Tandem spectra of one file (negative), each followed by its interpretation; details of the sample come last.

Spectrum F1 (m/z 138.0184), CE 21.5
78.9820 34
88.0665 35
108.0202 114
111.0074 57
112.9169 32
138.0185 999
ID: Likely inorganic or metal-containing ion. A better scan would help confirm this. Confidence 0.78. Elutes at 6.7 min.

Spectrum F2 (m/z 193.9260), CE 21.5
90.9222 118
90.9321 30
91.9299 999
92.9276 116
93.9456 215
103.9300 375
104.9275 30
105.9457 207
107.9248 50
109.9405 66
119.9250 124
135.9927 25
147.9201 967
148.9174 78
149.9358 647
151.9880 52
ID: Likely inorganic or metal-containing ion. Confidence 0.80. Elutes at 6.6 min.

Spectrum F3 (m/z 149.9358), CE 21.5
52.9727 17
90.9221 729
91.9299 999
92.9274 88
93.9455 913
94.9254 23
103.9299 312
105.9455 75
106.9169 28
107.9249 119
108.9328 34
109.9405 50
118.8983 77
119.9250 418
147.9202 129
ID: Likely inorganic or metal-containing ion. Confidence 0.80. Elutes at 6.7 min.

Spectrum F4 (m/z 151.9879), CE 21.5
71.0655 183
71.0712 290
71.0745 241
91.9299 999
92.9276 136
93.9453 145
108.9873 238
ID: Likely inorganic or metal-containing ion. Confidence 0.80. Elutes at 6.6 min.

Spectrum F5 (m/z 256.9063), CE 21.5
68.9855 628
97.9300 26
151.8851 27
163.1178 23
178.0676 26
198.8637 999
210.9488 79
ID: Likely inorganic or metal-containing ion. A better scan would help confirm this. Confidence 0.78. Elutes at 6.7 min.

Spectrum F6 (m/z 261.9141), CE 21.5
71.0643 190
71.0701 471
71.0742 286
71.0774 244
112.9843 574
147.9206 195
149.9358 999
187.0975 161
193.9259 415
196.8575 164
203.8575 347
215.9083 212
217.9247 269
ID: Likely inorganic or metal-containing ion. Confidence 0.80. Elutes at 6.6 min.

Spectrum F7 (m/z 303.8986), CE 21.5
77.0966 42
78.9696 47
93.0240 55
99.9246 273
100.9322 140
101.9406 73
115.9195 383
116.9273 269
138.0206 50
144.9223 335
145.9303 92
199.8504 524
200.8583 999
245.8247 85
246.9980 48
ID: Likely inorganic or metal-containing ion. Confidence 0.80. Elutes at 6.6 min.

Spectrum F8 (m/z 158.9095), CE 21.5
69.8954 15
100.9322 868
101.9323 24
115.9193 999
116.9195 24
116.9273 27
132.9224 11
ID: Likely inorganic or metal-containing ion. Confidence 0.80. The spectrum may be mixed. Elutes at 6.7 min.

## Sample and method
Source: Solanum lycopersicum
MS platform: Thermo Q Exactive Plus Orbitrap
Preparation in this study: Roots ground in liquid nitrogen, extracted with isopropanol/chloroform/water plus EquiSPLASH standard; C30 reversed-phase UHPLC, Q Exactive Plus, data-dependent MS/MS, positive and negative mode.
Method: C30 reversed phase, negative mode
Strain: Moneymaker
Material: roots
Treatment: control (no waterlogging)
Extract: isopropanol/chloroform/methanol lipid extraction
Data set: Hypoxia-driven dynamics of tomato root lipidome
